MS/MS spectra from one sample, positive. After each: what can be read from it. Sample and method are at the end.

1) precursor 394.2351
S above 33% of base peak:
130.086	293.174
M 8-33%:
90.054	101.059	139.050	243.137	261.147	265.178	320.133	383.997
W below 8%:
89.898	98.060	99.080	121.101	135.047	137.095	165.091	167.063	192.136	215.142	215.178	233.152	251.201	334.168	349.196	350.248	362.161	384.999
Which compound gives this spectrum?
By mass alone: 165.091 C10H13O2+, 139.050 C6H7N2O2+, 137.095 C9H13O+, 130.086 C6H12NO2+, 121.101 C9H13+, 101.059 C5H9O2+, 99.080 C6H11O+, 98.060 C5H8NO+, 90.054 C3H8NO2+. Formula candidates: C18H37NO6P+ (61% of fragment height). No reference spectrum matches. Retention 413 s.

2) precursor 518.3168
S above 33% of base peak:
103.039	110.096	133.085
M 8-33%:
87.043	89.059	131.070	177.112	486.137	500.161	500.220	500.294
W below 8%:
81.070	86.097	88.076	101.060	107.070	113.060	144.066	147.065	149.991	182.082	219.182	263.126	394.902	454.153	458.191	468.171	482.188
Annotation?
Composition C22H48NO12+; not identified further. Class: Carboxylic acids and derivatives. This scan alone may not settle the call. (p = 0.92). Retention 226 s.
Annotated peaks: 87.043: C4H7O2+; 89.059: C4H9O2+; 101.060: C5H9O2+; 103.039: C4H7O3+; 107.070: C4H11O3+; 113.060: C6H9O2+; 131.070: C6H11O3+; 133.085: C6H13O3+; 147.065: C6H11O4+; 177.112: C8H17O4+; 263.126: C15H19O4+

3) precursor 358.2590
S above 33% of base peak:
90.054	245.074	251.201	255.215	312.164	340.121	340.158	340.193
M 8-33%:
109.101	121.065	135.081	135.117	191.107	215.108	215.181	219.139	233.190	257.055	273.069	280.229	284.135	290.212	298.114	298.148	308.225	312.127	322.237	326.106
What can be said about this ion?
Best ion formula, uncertain: C19H36NO5+. Retention 322 s.

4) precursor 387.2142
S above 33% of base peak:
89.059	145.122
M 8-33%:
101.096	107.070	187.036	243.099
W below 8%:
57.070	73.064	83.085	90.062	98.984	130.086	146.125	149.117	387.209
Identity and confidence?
Tentatively bis[2-(2-butoxyethoxy)ethyl] hydrogen phosphate, CCCCOCCOCCOP(=O)(O)OCCOCCOCCCC (C16H35O8P, [M+H]+). Class: Organic phosphoric acids and derivatives. (p = 0.69). Retention 370 s.
Candidates for C16H35O8P [M+H]+, with the chance of each: bis[2-(2-butoxyethoxy)ethyl] hydrogen phosphate, CCCCOCCOCCOP(=O)(O)OCCOCCOCCCC: 69%; none of these: 31%
Annotated peaks: 73.064: C4H9O+; 89.059: C4H9O2+; 101.096: C6H13O+; 107.070: C4H11O3+; 145.122: C8H17O2+; 187.036: C4H12O6P+; 243.099: C8H20O6P+; 387.209: C16H36O8P+ precursor

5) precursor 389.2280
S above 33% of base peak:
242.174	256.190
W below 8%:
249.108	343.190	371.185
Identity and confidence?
[M+H]+ of C18H32N2O7; a weak lead is CCCCCCCCCC(=O)NC(CO)C(=O)NC(CCC(=O)O)C(=O)O or something close to it. Class: Carboxylic acids and derivatives. (p = 0.51). Retention 382 s.
Annotated peaks: 242.174: C13H24NO3+; 256.190: C14H26NO3+

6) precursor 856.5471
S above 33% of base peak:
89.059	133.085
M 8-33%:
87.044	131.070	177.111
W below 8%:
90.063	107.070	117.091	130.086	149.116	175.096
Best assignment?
Best ion formula, uncertain: C38H82NO19+. Class: Organooxygen compounds. (p = 0.66). Retention 286 s.
Candidates for C38H78O19 [M+NH4]+, with the chance of each: CCC(CO)(COCCOCCOCCOCCOCCOCCOCCOCCO)COCCOCCOCCOCCOCCOCCOCCOCCO (in silico): 8%; OCCOCCOCCOCCOCCOCCOCCOCCOCCCCOCCOCCOCCOCCOCCOCCOCCOCCOCCO: 4%; none of these: 88%
Annotated peaks: 87.044: C4H7O2+; 89.059: C4H9O2+; 107.070: C4H11O3+; 131.070: C6H11O3+; 133.085: C6H13O3+; 175.096: C8H15O4+; 177.111: C8H17O4+

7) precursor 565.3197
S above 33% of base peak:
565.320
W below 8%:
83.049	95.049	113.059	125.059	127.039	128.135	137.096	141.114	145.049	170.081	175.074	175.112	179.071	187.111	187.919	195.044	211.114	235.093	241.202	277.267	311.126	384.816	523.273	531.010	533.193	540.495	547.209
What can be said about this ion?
Composition C25H50NaO12+; not identified further. Another ion of the same compound would help confirm this. Retention 315 s.

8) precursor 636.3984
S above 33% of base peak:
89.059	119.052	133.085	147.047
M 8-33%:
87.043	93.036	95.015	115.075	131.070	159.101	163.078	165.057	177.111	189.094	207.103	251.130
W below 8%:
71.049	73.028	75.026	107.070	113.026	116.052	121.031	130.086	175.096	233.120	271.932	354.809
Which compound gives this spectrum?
By mass alone: 159.101 C8H15O3+, 133.085 C6H13O3+, 131.070 C6H11O3+, 115.075 C6H11O2+, 107.070 C4H11O3+, 89.059 C4H9O2+, 87.043 C4H7O2+, 73.028 C3H5O2+. Possible markers: 133.085 (polyethylene glycol unit), 89.059 (polyethylene glycol unit). No confident formula. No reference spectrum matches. Retention 343 s.

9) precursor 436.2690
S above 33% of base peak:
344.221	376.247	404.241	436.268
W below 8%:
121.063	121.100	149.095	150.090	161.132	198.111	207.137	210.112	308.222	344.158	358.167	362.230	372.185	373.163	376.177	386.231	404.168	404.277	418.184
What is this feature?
C24H38NO6+; most likely C24H37NO6 as [M+H]+. No structure assigned. (p = 0.84). Retention 335 s.
Annotated peaks: 149.095: C10H13O+; 161.132: C12H17+; 198.111: C10H16NO3+; 207.137: C13H19O2+; 210.112: C11H16NO3+; 344.221: C21H30NO3+ (C3H8O3 lost); 376.247: C22H34NO4+ (C2H4O2 lost); 404.241: C23H34NO5+ (CH4O lost); 436.268: C24H38NO6+ precursor

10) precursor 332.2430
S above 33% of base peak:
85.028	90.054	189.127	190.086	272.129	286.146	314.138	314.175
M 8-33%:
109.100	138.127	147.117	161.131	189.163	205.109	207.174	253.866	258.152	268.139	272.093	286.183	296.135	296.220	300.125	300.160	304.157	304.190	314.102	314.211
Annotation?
Mass differences fit 2 H2O to 296.220. By mass alone: 138.127 C9H16N+, 109.100 C8H13+, 90.054 C3H8NO2+, 85.028 C4H5O2+. No confident formula. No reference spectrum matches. Retention 329 s.

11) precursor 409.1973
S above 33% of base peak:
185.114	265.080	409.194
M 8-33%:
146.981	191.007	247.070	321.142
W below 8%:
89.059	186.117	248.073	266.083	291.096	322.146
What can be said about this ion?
Tentatively bis[2-(2-butoxyethoxy)ethyl] hydrogen phosphate, CCCCOCCOCCOP(=O)(O)OCCOCCOCCCC (C16H35O8P, [M+Na]+). Class: Organic phosphoric acids and derivatives. (p = 0.69). Retention 371 s.
Candidates for C16H35O8P [M+Na]+, with the chance of each: bis[2-(2-butoxyethoxy)ethyl] hydrogen phosphate, CCCCOCCOCCOP(=O)(O)OCCOCCOCCCC: 69%; none of these: 31%
Annotated peaks: 89.059: C4H9O2+; 146.981: C2H5NaO4P+; 185.114: C8H18NaO3+; 191.007: C4H9NaO5P+; 247.070: C8H17NaO5P+; 265.080: C8H19NaO6P+; 291.096: C10H21NaO6P+; 321.142: C12H27NaO6P+ (C4H8O2 lost); 409.194: C16H35NaO8P+ precursor

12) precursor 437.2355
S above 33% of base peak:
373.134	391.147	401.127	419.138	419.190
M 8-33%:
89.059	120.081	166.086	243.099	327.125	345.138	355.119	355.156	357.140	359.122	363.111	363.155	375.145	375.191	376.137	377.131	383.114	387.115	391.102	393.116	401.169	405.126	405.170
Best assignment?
By mass alone: 166.086 C9H12NO2+, 120.081 C8H10N+, 89.059 C4H9O2+. Possible markers: 120.081 (phenylalanine immonium). No confident formula. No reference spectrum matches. Retention 191 s.

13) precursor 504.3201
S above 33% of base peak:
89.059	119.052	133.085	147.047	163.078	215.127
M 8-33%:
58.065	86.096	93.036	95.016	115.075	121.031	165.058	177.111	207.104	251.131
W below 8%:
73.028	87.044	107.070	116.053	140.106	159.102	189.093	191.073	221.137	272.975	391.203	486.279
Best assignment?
By mass alone: 140.106 C8H14NO+, 133.085 C6H13O3+, 115.075 C6H11O2+, 107.070 C4H11O3+, 89.059 C4H9O2+, 87.044 C4H7O2+, 86.096 C5H12N+, 73.028 C3H5O2+, 58.065 C3H8N+. Possible markers: 133.085 (polyethylene glycol unit), 89.059 (polyethylene glycol unit), 86.096 (leucine or isoleucine immonium). No confident formula. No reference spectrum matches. Retention 325 s.

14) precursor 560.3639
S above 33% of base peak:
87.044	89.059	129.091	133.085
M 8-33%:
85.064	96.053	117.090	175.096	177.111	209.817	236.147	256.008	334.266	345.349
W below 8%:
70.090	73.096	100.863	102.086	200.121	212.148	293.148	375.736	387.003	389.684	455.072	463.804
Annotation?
Tentatively C=CCOCCOCCOCCOCCOCCOCCOCCOCCOCCOCCOCCO (C25H50O12, [M+NH4]+). Class: Organooxygen compounds. (p = 0.58). Retention 314 s.
Candidates for C25H50O12 [M+NH4]+, with the chance of each: C=CCOCCOCCOCCOCCOCCOCCOCCOCCOCCOCCOCCO: 58%; none of these: 42%
Annotated peaks: 85.064: C5H9O+; 87.044: C4H7O2+; 89.059: C4H9O2+; 117.090: C6H13O2+; 129.091: C7H13O2+; 133.085: C6H13O3+; 175.096: C8H15O4+; 177.111: C8H17O4+

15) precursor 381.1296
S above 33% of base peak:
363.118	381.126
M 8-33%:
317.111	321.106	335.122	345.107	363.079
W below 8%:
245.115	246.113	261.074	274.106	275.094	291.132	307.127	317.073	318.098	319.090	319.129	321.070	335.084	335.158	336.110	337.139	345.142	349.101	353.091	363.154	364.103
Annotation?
Likely metal adduct ion. (p = 0.64). Retention 69 s.

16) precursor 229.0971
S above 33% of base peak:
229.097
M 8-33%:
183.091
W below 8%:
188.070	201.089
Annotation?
C13H13N2O2+; most likely C13H12N2O2 as [M+H]+. No structure assigned. (p = 0.89). Retention 185 s.
Candidates for C13H12N2O2 [M+H]+, with the chance of each: CC1=NC(C(=O)O)Cc2c1[nH]c1ccccc21: 8%; 1,4,10,10a-tetrahydrophenazine-1-carboxylic acid, O=C(O)C1C=CCC2=Nc3ccccc3NC21: 4%; none of these: 88%
Annotated peaks: 183.091: C12H11N2+ (CH2O2 lost); 188.070: C11H10NO2+ (C2H3N lost); 229.097: C13H13N2O2+ precursor

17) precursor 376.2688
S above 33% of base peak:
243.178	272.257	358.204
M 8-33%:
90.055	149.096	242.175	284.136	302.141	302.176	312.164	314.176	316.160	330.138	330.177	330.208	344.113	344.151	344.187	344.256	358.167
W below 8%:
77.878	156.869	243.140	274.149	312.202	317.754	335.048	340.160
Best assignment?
Best ion formula, uncertain: C19H38NO6+. This scan alone may not settle the call. Retention 393 s.

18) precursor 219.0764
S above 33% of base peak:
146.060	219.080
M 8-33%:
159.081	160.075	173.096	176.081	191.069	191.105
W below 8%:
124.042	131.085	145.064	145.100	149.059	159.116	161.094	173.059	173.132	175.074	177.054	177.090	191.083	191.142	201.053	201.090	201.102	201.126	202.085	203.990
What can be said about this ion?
C11H11N2O3+; most likely C11H10N2O3 as [M+H]+. No structure assigned. (p = 0.77). Retention 107 s.
Annotated peaks: 146.060: C9H8NO+ (C2H3NO2 lost); 149.059: C9H9O2+ (C2H2N2O lost); 160.075: C10H10NO+ (CHNO2 lost); 177.054: C10H9O3+ (CH2N2 lost)

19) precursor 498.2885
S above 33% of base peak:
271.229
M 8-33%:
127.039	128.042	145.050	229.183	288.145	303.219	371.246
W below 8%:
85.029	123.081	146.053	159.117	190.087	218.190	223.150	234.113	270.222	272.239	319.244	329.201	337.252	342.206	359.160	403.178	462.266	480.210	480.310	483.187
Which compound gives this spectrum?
Best ion formula, uncertain: C26H44NO6S+. Class: Steroids and steroid derivatives. (p = 0.58). Retention 373 s.
Annotated peaks: 127.039: C6H7O3+; 145.050: C6H9O4+; 271.229: C19H29N+•; 272.239: C16H34NS+; 319.244: C21H35S+; 337.252: C24H33O+; 462.266: C26H40NO4S+ (2 H2O lost)

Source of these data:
Source given for the study: environmental samples
MS platform: LTQ Orbitrap Elite
This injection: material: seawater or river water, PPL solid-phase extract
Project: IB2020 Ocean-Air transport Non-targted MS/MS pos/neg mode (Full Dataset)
